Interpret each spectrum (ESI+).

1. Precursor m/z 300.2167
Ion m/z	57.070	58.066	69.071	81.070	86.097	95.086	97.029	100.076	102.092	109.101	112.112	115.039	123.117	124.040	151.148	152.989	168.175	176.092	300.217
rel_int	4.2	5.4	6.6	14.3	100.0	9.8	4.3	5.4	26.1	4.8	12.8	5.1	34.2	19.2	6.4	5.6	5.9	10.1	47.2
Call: Main product ions: 124.040 C6H6NO2+, 123.117 C9H15+, 112.112 C7H14N+, 102.092 C5H12NO+, 86.097 C5H12N+, 81.070 C6H9+. Best ion formula, uncertain: C16H30NO4+. (p = 0.78). RT 0.3 min.
Possible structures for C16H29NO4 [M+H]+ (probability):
CC(=O)CCC(=O)OC1CC(C)(C)N(CCO)C(C)(C)C1: 4%
CCN1C(C)(C)CC(OC(=O)CCCC(=O)O)CC1(C)C (in silico): 4%
CCN1C(C)(C)CC(OC(=O)CCC(=O)OC)CC1(C)C: 3%
none of these: 89%

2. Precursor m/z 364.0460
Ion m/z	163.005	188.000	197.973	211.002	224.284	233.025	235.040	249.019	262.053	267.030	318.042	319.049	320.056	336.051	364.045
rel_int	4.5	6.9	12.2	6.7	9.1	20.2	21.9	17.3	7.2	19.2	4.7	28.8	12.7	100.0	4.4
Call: Neutral losses: CO to 336.051, CO2 to 320.056. Tentative formulas, best first: C13H16Cl2N3O5+ (score 0.64, explains 84%). If right, neutral C13H15Cl2N3O5, [M+H]+. Under C13H16Cl2N3O5+: peaks explained: 336.051 C12H16Cl2N3O4+, 235.040 C9H13Cl2N2O+, 233.025 C9H11Cl2N2O+. RT 0.3 min.

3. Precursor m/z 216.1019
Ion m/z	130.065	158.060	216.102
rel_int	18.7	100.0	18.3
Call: Ion C13H14NO2+, likely [M+H]+ of C13H13NO2; structure open. (p = 0.98). RT 0.5 min.

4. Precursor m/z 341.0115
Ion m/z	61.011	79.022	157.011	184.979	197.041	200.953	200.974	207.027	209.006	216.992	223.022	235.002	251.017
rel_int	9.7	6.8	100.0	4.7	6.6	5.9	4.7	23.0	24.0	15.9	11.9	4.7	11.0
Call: Unassigned. RT 0.3 min.

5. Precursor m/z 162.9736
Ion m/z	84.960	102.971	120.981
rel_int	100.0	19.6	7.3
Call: Likely inorganic or metal-containing ion. (p = 0.80). RT 0.3 min.

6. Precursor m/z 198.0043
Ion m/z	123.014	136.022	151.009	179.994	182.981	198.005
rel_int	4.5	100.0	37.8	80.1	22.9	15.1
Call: Neutral losses: H2O to 179.994. Peaks explained: 179.994 C8H6NS2+, 136.022 C7H6NS+. Ion C8H8NOS2+, likely [M+H]+ of C8H7NOS2; structure open. Likely class: Benzothiazoles. (p = 0.89). RT 2.6 min.
Possible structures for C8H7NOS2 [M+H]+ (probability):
2-methylsulfinyl-1,3-benzothiazole, CS(=O)c1nc2ccccc2s1 (in silico): 21%
none of these: 79%

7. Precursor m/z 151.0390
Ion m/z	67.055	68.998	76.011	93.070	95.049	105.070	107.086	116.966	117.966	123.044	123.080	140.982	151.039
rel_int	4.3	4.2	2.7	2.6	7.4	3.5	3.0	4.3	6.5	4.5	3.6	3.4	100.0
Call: Neutral losses: CO to 123.044. Ion formula C8H7O3+; adduct and structure open. RT 2.2 min.

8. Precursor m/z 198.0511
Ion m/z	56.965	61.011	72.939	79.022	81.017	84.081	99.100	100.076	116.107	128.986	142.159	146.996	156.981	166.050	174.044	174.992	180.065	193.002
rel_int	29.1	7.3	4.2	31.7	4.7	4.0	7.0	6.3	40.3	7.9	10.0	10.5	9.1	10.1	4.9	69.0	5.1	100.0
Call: Small ions: 100.076 C5H10NO+. RT 0.3 min.

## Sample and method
Listed for the study as a whole: Botrytis cinerea, Bacillus subtilis
Instrument: Q Exactive HF
Preparation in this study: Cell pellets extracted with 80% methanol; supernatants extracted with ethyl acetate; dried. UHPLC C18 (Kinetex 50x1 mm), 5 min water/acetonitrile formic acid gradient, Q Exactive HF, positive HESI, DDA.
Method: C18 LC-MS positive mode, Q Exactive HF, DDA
Dataset: Botrytis-Bacillus - Interaction
